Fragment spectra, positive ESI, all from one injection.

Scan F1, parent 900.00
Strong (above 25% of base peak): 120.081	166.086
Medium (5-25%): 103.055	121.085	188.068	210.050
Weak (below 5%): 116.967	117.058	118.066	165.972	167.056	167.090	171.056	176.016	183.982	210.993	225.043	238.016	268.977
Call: Fragments with one fitting formula: 166.086 C9H12NO2+, 120.081 C8H10N+, 103.055 C8H7+. Often a marker: 120.081 (phenylalanine immonium); isomers are possible. RT = 1.1 min

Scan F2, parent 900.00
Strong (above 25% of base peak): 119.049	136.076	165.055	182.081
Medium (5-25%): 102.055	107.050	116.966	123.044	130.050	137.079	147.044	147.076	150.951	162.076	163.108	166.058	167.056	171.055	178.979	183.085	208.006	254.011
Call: Fragments with one fitting formula: 163.108 C6H15N2O3+, 162.076 C6H12NO4+, 147.076 C5H11N2O3+, 136.076 C8H10NO+, 130.050 C5H8NO3+, 123.044 C7H7O2+, 107.050 C7H7O+, 102.055 C4H8NO2+. Often a marker: 136.076 (tyrosine immonium); isomers are possible. RT = 0.9 min

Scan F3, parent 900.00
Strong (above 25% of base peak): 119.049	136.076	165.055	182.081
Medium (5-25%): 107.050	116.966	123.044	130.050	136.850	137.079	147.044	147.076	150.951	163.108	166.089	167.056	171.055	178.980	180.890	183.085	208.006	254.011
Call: Fragments with one fitting formula: 163.108 C6H15N2O3+, 147.076 C5H11N2O3+, 136.076 C8H10NO+, 130.050 C5H8NO3+, 123.044 C7H7O2+, 107.050 C7H7O+. Often a marker: 136.076 (tyrosine immonium); isomers are possible. RT = 0.9 min

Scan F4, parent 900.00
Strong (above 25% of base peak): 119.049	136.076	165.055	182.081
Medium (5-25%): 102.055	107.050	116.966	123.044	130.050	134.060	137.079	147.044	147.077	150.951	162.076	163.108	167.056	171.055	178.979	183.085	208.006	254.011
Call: Fragments with one fitting formula: 163.108 C6H15N2O3+, 162.076 C6H12NO4+, 147.077 C5H11N2O3+, 136.076 C8H10NO+, 130.050 C5H8NO3+, 123.044 C7H7O2+, 107.050 C7H7O+, 102.055 C4H8NO2+. Often a marker: 136.076 (tyrosine immonium); isomers are possible. RT = 0.9 min

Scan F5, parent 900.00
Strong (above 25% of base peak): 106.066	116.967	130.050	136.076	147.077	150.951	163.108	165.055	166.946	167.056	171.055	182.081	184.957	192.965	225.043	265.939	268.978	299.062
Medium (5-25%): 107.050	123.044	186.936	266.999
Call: Fragments with one fitting formula: 163.108 C6H15N2O3+, 147.077 C5H11N2O3+, 136.076 C8H10NO+, 130.050 C5H8NO3+, 123.044 C7H7O2+, 107.050 C7H7O+, 106.066 C7H8N+. Often a marker: 136.076 (tyrosine immonium); isomers are possible. RT = 1.0 min

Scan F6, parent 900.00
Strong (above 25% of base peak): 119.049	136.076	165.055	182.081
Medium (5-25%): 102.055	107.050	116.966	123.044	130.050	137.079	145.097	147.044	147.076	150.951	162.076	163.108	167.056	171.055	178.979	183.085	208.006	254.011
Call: Fragments with one fitting formula: 163.108 C6H15N2O3+, 162.076 C6H12NO4+, 147.076 C5H11N2O3+, 145.097 C6H13N2O2+, 136.076 C8H10NO+, 130.050 C5H8NO3+, 123.044 C7H7O2+, 107.050 C7H7O+, 102.055 C4H8NO2+. Often a marker: 136.076 (tyrosine immonium); isomers are possible. RT = 0.9 min

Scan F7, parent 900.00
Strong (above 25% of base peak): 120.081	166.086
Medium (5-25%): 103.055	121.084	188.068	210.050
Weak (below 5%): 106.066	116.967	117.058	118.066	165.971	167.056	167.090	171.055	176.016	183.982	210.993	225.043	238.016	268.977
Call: Fragments with one fitting formula: 166.086 C9H12NO2+, 120.081 C8H10N+, 103.055 C8H7+. Often a marker: 120.081 (phenylalanine immonium); isomers are possible. RT = 1.1 min

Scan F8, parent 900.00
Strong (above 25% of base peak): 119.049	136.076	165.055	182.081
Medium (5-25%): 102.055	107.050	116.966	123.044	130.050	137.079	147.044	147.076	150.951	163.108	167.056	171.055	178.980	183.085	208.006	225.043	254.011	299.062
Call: Fragments with one fitting formula: 163.108 C6H15N2O3+, 147.076 C5H11N2O3+, 136.076 C8H10NO+, 130.050 C5H8NO3+, 123.044 C7H7O2+, 107.050 C7H7O+, 102.055 C4H8NO2+. Often a marker: 136.076 (tyrosine immonium); isomers are possible. RT = 0.9 min

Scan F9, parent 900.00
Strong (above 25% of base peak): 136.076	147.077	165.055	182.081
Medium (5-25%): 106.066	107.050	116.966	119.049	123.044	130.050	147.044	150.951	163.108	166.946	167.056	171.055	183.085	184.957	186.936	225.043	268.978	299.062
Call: Fragments with one fitting formula: 163.108 C6H15N2O3+, 147.077 C5H11N2O3+, 136.076 C8H10NO+, 130.050 C5H8NO3+, 123.044 C7H7O2+, 107.050 C7H7O+, 106.066 C7H8N+. Often a marker: 136.076 (tyrosine immonium); isomers are possible. RT = 1.0 min

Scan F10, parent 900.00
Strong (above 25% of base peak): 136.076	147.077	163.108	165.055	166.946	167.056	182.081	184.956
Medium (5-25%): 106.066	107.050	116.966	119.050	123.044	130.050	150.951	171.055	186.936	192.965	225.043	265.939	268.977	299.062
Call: Fragments with one fitting formula: 163.108 C6H15N2O3+, 147.077 C5H11N2O3+, 136.076 C8H10NO+, 130.050 C5H8NO3+, 123.044 C7H7O2+, 107.050 C7H7O+, 106.066 C7H8N+. Often a marker: 136.076 (tyrosine immonium); isomers are possible. RT = 1.0 min

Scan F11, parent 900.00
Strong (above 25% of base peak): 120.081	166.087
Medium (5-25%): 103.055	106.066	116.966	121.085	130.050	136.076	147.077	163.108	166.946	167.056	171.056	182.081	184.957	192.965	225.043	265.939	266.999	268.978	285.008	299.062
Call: Fragments with one fitting formula: 166.087 C9H12NO2+, 163.108 C6H15N2O3+, 147.077 C5H11N2O3+, 136.076 C8H10NO+, 130.050 C5H8NO3+, 120.081 C8H10N+, 106.066 C7H8N+, 103.055 C8H7+. Often a marker: 120.081 (phenylalanine immonium); isomers are possible. RT = 1.0 min

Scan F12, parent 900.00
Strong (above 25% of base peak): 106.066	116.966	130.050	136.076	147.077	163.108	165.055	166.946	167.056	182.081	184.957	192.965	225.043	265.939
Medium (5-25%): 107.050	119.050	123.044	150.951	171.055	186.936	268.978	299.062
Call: Fragments with one fitting formula: 163.108 C6H15N2O3+, 147.077 C5H11N2O3+, 136.076 C8H10NO+, 130.050 C5H8NO3+, 123.044 C7H7O2+, 107.050 C7H7O+, 106.066 C7H8N+. Often a marker: 136.076 (tyrosine immonium); isomers are possible. RT = 1.0 min

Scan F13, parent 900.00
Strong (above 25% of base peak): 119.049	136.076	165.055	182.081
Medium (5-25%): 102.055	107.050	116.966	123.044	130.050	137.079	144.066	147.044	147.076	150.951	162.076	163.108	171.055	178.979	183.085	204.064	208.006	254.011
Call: Fragments with one fitting formula: 163.108 C6H15N2O3+, 162.076 C6H12NO4+, 147.076 C5H11N2O3+, 144.066 C6H10NO3+, 136.076 C8H10NO+, 130.050 C5H8NO3+, 123.044 C7H7O2+, 107.050 C7H7O+, 102.055 C4H8NO2+. Often a marker: 136.076 (tyrosine immonium); isomers are possible. RT = 0.9 min

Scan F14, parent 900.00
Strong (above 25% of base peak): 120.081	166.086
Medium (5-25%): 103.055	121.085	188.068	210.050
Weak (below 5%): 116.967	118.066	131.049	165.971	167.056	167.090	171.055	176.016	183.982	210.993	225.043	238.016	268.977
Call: Fragments with one fitting formula: 166.086 C9H12NO2+, 120.081 C8H10N+, 103.055 C8H7+. Often a marker: 120.081 (phenylalanine immonium); isomers are possible. RT = 1.1 min

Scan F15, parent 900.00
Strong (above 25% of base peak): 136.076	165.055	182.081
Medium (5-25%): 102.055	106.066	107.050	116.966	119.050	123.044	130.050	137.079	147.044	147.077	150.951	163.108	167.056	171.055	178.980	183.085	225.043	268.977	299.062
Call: Fragments with one fitting formula: 163.108 C6H15N2O3+, 147.077 C5H11N2O3+, 136.076 C8H10NO+, 130.050 C5H8NO3+, 123.044 C7H7O2+, 107.050 C7H7O+, 106.066 C7H8N+, 102.055 C4H8NO2+. Often a marker: 136.076 (tyrosine immonium); isomers are possible. RT = 0.9 min

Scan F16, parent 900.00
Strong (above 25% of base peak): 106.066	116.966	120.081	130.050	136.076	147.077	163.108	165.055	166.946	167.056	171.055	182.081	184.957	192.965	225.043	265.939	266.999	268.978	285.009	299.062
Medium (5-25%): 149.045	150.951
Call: Fragments with one fitting formula: 163.108 C6H15N2O3+, 149.045 C5H9O5+, 147.077 C5H11N2O3+, 136.076 C8H10NO+, 130.050 C5H8NO3+, 120.081 C8H10N+, 106.066 C7H8N+. Often a marker: 136.076 (tyrosine immonium), 120.081 (phenylalanine immonium); isomers are possible. RT = 1.0 min

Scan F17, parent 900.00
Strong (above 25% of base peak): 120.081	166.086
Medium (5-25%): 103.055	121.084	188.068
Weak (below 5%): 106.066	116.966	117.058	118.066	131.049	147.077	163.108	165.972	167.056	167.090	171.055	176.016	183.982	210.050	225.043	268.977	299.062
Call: Fragments with one fitting formula: 166.086 C9H12NO2+, 120.081 C8H10N+, 103.055 C8H7+. Often a marker: 120.081 (phenylalanine immonium); isomers are possible. RT = 1.1 min

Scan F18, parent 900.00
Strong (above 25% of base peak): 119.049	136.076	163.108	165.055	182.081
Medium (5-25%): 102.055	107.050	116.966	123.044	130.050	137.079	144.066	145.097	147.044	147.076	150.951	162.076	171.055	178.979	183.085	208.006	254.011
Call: Fragments with one fitting formula: 163.108 C6H15N2O3+, 162.076 C6H12NO4+, 147.076 C5H11N2O3+, 145.097 C6H13N2O2+, 144.066 C6H10NO3+, 136.076 C8H10NO+, 130.050 C5H8NO3+, 123.044 C7H7O2+, 107.050 C7H7O+, 102.055 C4H8NO2+. Often a marker: 136.076 (tyrosine immonium); isomers are possible. RT = 0.9 min

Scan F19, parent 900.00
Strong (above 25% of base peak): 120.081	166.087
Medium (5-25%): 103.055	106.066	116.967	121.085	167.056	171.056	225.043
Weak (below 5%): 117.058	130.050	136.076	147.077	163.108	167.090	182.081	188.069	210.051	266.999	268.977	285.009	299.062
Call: Fragments with one fitting formula: 166.087 C9H12NO2+, 120.081 C8H10N+, 106.066 C7H8N+, 103.055 C8H7+. Often a marker: 120.081 (phenylalanine immonium); isomers are possible. RT = 1.1 min

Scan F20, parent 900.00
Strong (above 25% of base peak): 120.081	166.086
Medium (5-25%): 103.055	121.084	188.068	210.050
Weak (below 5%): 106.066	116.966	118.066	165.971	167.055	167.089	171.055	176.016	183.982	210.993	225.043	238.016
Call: Fragments with one fitting formula: 120.081 C8H10N+, 103.055 C8H7+. Often a marker: 120.081 (phenylalanine immonium); isomers are possible. RT = 1.1 min

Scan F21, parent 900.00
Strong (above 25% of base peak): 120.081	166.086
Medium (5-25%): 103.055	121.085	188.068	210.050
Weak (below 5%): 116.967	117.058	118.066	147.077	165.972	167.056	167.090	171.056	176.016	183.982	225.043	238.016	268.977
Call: Fragments with one fitting formula: 166.086 C9H12NO2+, 120.081 C8H10N+, 103.055 C8H7+. Often a marker: 120.081 (phenylalanine immonium); isomers are possible. RT = 1.1 min

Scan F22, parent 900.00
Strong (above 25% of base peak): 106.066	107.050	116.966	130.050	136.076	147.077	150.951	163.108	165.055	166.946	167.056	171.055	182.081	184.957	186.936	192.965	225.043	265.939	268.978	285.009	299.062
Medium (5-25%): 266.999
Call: Fragments with one fitting formula: 163.108 C6H15N2O3+, 147.077 C5H11N2O3+, 136.076 C8H10NO+, 130.050 C5H8NO3+, 107.050 C7H7O+, 106.066 C7H8N+. Often a marker: 136.076 (tyrosine immonium); isomers are possible. RT = 1.0 min

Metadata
Instrument: Q Exactive HF
Preparation in this study: Mixture of known natural product standards analysed on a Q Exactive HF with DDA MS/MS or all-ion fragmentation.
Material: mixture of known natural products
Run type: standard
Method: all ion fragmentation (AIF), Q Exactive HF
Data set: DDA MS/MS and AIF of a mixture of known Natural Products.
Accession: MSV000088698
